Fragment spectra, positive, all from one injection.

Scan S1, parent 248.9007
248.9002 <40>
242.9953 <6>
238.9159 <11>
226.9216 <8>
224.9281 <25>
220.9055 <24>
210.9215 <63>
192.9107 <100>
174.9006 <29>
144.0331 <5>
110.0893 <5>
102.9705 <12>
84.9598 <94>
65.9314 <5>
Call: Reads as inorganic or metal-containing ion. RT 0.0 min.

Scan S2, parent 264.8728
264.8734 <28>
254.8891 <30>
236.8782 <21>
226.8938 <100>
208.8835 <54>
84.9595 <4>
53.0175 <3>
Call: Reads as inorganic or metal-containing ion. RT 0.1 min.

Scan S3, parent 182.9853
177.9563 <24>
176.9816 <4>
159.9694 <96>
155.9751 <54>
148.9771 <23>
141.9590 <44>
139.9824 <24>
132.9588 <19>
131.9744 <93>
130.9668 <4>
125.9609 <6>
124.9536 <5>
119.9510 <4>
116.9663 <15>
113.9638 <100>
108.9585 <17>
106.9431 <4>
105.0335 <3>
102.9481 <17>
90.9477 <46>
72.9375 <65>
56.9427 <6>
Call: Reads as inorganic or metal-containing ion. RT 0.1 min.

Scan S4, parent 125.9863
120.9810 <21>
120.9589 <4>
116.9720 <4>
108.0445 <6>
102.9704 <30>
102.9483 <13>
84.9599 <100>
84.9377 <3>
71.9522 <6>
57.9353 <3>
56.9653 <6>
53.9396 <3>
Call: Reads as inorganic or metal-containing ion. RT 0.1 min.

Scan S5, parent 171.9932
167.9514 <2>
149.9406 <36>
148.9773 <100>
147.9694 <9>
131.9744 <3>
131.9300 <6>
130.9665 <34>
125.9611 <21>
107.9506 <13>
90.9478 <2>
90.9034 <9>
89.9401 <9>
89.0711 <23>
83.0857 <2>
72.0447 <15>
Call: Reads as inorganic or metal-containing ion. RT 0.1 min.

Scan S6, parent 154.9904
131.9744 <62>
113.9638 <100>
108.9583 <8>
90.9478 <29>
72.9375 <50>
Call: Reads as inorganic or metal-containing ion. RT 0.1 min.

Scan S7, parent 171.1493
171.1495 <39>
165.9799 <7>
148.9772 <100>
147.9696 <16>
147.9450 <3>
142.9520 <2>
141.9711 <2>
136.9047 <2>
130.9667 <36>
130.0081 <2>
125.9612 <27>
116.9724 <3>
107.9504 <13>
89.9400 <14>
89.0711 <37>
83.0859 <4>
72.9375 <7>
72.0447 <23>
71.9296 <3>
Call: Ion formula probably C9H19N2O+. Much of the strong signal is not assigned to this ion. RT 0.1 min.

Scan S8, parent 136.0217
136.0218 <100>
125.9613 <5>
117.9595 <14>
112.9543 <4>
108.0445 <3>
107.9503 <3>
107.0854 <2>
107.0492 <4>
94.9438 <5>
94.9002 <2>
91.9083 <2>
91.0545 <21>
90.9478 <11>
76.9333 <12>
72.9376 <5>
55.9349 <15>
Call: Reads as inorganic or metal-containing ion. RT 0.1 min.

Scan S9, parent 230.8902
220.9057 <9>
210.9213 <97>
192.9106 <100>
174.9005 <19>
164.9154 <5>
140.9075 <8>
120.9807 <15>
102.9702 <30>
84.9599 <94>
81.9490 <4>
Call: Reads as inorganic or metal-containing ion. RT 0.1 min.

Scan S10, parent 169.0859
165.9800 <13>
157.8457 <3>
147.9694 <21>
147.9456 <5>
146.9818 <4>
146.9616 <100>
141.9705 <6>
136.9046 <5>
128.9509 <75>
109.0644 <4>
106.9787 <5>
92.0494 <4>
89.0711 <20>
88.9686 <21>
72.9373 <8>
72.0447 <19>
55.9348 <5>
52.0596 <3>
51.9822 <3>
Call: Ion formula probably C9H13O3+. A better scan would help confirm this. Much of the strong signal is not assigned to this ion. RT 0.1 min.

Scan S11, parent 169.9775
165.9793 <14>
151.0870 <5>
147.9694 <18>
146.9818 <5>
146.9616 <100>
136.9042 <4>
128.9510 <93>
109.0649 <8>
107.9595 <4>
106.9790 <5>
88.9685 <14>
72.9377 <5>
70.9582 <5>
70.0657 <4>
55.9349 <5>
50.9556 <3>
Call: Reads as inorganic or metal-containing ion. RT 0.2 min.

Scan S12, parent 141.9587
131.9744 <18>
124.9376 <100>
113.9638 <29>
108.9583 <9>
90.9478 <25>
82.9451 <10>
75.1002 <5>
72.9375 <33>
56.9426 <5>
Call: Reads as inorganic or metal-containing ion. RT 0.2 min.

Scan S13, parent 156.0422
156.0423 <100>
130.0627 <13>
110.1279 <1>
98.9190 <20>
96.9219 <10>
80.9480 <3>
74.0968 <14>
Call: Reads as inorganic or metal-containing ion. A better scan would help confirm this. RT 0.3 min.

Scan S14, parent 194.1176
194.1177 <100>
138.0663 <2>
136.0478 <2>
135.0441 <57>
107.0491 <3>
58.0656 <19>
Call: Tentatively (4-carboxyphenyl)methyl-trimethylazanium, C[N+](C)(C)Cc1ccc(C(=O)O)cc1 (C11H16NO2, [M]+). RT 0.3 min.
Candidates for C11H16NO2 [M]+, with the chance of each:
- (4-carboxyphenyl)methyl-trimethylazanium, C[N+](C)(C)Cc1ccc(C(=O)O)cc1 (0.58)
- (3-carboxyphenyl)methyl-trimethylazanium, C[N+](C)(C)Cc1cccc(C(=O)O)c1 (0.06)
- not listed (0.36)
Peak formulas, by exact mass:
- 58.0656 C3H8N+
- 107.0491 C7H7O+ (loss of C4H9NO)
- 135.0441 C8H7O2+ (loss of C3H9N)
- 194.1177 C11H16NO2+ (precursor)

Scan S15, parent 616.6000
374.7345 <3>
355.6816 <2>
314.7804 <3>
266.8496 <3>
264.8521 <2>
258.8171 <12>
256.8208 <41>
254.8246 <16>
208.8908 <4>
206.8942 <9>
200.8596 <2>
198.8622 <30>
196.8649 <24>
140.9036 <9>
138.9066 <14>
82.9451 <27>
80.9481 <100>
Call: Reads as inorganic or metal-containing ion. RT 0.3 min.

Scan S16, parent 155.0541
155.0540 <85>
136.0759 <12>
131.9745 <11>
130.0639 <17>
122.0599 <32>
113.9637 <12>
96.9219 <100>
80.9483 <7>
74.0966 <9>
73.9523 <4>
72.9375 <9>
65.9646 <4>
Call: Reads as inorganic or metal-containing ion. A better scan would help confirm this. RT 0.3 min.

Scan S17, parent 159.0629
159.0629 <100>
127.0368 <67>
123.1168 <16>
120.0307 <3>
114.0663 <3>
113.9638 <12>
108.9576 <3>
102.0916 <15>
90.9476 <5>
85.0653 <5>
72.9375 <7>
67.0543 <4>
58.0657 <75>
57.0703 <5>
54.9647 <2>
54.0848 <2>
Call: Losses from the precursor: CH4O to 127.0368. No confident formula. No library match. RT 0.4 min.

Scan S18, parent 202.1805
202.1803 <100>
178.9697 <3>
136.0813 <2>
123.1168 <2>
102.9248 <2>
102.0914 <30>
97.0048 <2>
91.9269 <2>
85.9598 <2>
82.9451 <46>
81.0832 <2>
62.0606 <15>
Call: Ion formula C11H24NO2+; adduct and structure open. RT 0.4 min.

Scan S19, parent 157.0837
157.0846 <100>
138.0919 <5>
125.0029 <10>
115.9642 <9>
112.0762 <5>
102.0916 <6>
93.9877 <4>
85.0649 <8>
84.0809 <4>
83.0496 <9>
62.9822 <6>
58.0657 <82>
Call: No confident formula. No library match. RT 0.4 min.

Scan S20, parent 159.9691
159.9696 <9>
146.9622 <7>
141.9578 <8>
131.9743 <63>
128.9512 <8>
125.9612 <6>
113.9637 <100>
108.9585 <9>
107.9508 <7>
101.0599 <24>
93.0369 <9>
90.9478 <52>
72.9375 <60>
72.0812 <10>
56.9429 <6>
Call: Reads as inorganic or metal-containing ion. RT 0.4 min.

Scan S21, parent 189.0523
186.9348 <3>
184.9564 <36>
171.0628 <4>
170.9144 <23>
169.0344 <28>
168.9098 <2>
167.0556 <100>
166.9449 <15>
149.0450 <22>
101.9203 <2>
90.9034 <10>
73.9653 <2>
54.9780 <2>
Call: Reads as siloxane background ion. RT 0.4 min.

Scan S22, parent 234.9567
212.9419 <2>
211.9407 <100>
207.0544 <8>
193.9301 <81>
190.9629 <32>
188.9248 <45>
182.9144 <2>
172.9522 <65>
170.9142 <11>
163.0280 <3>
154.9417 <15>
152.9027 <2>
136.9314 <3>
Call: Reads as inorganic or metal-containing ion. RT 0.4 min.

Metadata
MS platform: Q Exactive
Study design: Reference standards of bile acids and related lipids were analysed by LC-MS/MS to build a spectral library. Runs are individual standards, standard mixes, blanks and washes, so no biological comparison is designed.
Run type: standard
Method: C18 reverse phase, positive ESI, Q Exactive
Data set: ONR Primary Bile acids
Keywords: GNPS, Metabolomics, Bile acids
